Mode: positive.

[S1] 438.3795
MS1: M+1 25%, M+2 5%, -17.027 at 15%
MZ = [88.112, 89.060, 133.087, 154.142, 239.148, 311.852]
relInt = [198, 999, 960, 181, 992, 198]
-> Ion C23H52NO6+, likely [M+NH4]+ of C23H48O6; structure open. (p = 0.87). Elutes at 1075 s. Energy setting: 25.
Structure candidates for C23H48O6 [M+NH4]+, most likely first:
2-[2-[2-[2-(2-tridecoxyethoxy)ethoxy]ethoxy]ethoxy]ethanol, CCCCCCCCCCCCCOCCOCCOCCOCCOCCO (13%)
CCCCCCCCCCCC(C)OCCOCCOCCOCCOCCO (in silico) (8%)
CCCCCCCC(CCCCC)OCCOCCOCCOCCOCCO (3%)
not listed (76%)

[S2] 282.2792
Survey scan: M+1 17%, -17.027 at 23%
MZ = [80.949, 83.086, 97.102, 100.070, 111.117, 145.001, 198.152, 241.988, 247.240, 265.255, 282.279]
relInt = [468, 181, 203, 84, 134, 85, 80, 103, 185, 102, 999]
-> The ion is C18H36NO+. Elutes at 1075 s. Energy setting: 25.

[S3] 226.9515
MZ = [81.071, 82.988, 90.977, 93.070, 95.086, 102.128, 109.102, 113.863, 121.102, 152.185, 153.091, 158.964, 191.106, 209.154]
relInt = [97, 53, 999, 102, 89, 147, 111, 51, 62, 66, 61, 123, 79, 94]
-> Probably not a sample metabolite as such: salt cluster ion, C3HO4F3Na3+. (p = 0.97) The spectrum may be mixed. Elutes at 1076 s. Energy setting: 25.

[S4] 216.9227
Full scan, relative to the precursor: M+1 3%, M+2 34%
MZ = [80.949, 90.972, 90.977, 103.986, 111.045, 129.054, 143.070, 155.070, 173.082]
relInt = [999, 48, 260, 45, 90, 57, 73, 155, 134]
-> Probably not a sample metabolite as such: salt cluster ion, C2H2O4ClNa4+. (p = 0.97). Elutes at 1077 s. Energy setting: 25.

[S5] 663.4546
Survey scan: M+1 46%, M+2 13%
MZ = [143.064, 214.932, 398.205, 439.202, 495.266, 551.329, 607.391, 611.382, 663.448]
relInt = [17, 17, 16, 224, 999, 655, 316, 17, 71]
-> Likely Tris(2,4-di-tert-butylphenyl)phosphate, CC(C)(C)c1ccc(OP(=O)(Oc2ccc(C(C)(C)C)cc2C(C)(C)C)Oc2ccc(C(C)(C)C)cc2C(C)(C)C)c(C(C)(C)C)c1 (C42H63O4P, [M+H]+). Elutes at 1078 s. Energy setting: 25.

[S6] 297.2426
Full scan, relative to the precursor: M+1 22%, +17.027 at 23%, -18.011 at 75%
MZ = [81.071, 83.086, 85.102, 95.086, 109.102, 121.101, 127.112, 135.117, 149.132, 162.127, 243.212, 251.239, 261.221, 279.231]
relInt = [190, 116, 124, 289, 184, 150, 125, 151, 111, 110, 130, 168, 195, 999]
ann = ["C6H9+", "C6H11+", "C6H13+", "C7H11+", "C8H13+ (loss of C10H20O3)", "C9H13+ (loss of C9H20O3)", "C8H15O+ (loss of C10H18O2)", "C10H15+ (loss of C8H18O3)", "C11H17+ (loss of C7H16O3)", "", "C18H27+ (loss of 3 H2O)", "C17H31O+ (loss of CH2O2)", "", ""]
-> The ion is C18H33O3+. (p = 1.00). Elutes at 1078 s. Energy setting: 25.

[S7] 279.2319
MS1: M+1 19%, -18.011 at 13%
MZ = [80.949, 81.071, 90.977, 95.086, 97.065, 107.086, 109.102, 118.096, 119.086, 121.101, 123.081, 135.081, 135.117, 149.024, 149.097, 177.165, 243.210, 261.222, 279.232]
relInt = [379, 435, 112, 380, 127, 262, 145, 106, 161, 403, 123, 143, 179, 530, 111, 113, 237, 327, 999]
ann = ["", "C6H9+ (loss of C12H22O2)", "", "C7H11+ (loss of C11H20O2)", "C6H9O+ (loss of C12H22O)", "C8H11+ (loss of C10H20O2)", "C8H13+ (loss of C10H18O2)", "", "C9H11+ (loss of C9H20O2)", "C9H13+ (loss of C9H18O2)", "C8H11O+ (loss of C10H20O)", "C9H11O+ (loss of C9H20O)", "C10H15+ (loss of C8H16O2)", "", "C10H13O+ (loss of C8H18O)", "C13H21+ (loss of C5H10O2)", "", "C18H29O+ (loss of H2O)", "C18H31O2+ precursor"]
-> The ion is C18H31O2+. (p = 1.00). Elutes at 1079 s. Energy setting: 25.

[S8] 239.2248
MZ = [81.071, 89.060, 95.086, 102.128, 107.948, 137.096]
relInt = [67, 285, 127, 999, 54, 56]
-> Small ions: 102.128 C6H16N+. No confident formula. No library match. The spectrum may be mixed. Elutes at 1079 s. Energy setting: 25.

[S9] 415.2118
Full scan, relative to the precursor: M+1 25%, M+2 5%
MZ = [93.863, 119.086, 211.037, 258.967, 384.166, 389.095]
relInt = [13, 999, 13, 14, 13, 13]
ann = ["", "C9H11+", "", "", "", ""]
-> Ion formula probably C24H31O6+. (p = 0.67). Elutes at 1080 s. Energy setting: 25.
Structure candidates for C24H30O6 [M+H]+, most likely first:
Dimethyldibenzylidene sorbitol, Cc1ccc(C2OC3COC(c4ccc(C)c(C)c4)OC3C(C(O)CO)O2)cc1C (17%)
CCc1ccc(C2OC3COC(c4ccc(CC)cc4)OC3C(C(O)CO)O2)cc1 (7%)
not listed (76%)

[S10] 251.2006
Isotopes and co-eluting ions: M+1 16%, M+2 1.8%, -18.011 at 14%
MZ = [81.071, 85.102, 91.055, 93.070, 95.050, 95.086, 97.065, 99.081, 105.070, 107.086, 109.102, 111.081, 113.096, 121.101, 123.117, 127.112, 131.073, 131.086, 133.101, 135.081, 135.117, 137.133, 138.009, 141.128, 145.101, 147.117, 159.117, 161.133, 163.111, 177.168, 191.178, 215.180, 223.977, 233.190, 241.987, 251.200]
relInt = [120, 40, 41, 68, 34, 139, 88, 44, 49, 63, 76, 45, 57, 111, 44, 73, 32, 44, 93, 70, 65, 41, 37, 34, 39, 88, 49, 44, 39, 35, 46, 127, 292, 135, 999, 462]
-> The ion is C16H27O2+. Elutes at 1080 s. Energy setting: 25.

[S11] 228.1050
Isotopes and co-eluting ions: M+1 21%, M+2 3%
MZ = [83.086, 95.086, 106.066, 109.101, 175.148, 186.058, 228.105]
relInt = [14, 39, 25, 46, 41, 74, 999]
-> Neutral losses: C3H6 to 186.058. Small ions: 109.101 C8H13+, 106.066 C7H8N+, 95.086 C7H11+, 83.086 C6H11+. No confident formula. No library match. Elutes at 1080 s. Energy setting: 25.

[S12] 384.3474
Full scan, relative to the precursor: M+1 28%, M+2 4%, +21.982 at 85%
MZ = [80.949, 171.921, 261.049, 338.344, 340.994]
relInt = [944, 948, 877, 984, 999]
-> Ion formula probably C23H46NO3+. Elutes at 1081 s. Energy setting: 25.

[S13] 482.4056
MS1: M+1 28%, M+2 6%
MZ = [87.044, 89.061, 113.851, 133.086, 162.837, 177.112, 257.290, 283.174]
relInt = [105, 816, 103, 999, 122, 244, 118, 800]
ann = ["C4H7O2+", "", "", "", "", "", "", ""]
-> Ion C25H56NO7+, likely [M+NH4]+ of C25H52O7; structure open. A better scan would help confirm this. (p = 0.84). Elutes at 1081 s. Energy setting: 25.
Structure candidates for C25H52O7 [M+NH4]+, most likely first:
CCCCCCCCCCCCCOCCOCCOCCOCCOCCOCCO (22%)
CCCCCCCCCCCC(C)OCCOCCOCCOCCOCCOCCO (in silico) (6%)
not listed (72%)

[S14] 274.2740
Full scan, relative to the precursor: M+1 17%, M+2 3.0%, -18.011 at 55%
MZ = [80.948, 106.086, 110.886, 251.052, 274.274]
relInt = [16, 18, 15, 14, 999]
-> The ion is C16H36NO2+. Elutes at 1082 s. Energy setting: 25.

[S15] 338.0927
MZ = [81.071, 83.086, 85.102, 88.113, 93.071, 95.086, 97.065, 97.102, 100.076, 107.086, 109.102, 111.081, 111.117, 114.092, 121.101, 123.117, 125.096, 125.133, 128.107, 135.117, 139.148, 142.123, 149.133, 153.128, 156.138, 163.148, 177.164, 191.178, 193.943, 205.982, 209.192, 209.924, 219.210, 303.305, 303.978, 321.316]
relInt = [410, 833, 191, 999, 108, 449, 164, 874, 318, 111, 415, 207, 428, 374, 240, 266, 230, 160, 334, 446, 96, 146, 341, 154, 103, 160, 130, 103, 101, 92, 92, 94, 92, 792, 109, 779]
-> Small ions: 153.128 C10H17O+, 142.123 C8H16NO+, 135.117 C10H15+, 128.107 C7H14NO+, 125.133 C9H17+, 123.117 C9H15+, 121.101 C9H13+, 114.092 C6H12NO+, 111.117 C8H15+, 111.081 C7H11O+, 109.102 C8H13+, 107.086 C8H11+, 100.076 C5H10NO+, 97.102 C7H13+, 97.065 C6H9O+, 95.086 C7H11+, 93.071 C7H9+, 88.113 C5H14N+, 85.102 C6H13+, 83.086 C6H11+, 81.071 C6H9+. No confident formula. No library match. The spectrum may be mixed. Elutes at 1082 s. Energy setting: 25.

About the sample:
Source: Homo sapiens
Instrument: Thermo Q Exactive Orbitrap
Run details: a blank or control run
Extract: methanol-chloroform lipid extraction
Strain: RCC4
Medium: DMEM with 10% fetal bovine serum
Method: positive ion mode
Genotype: control shRNA (shNC)
Material: renal cancer cells
Study: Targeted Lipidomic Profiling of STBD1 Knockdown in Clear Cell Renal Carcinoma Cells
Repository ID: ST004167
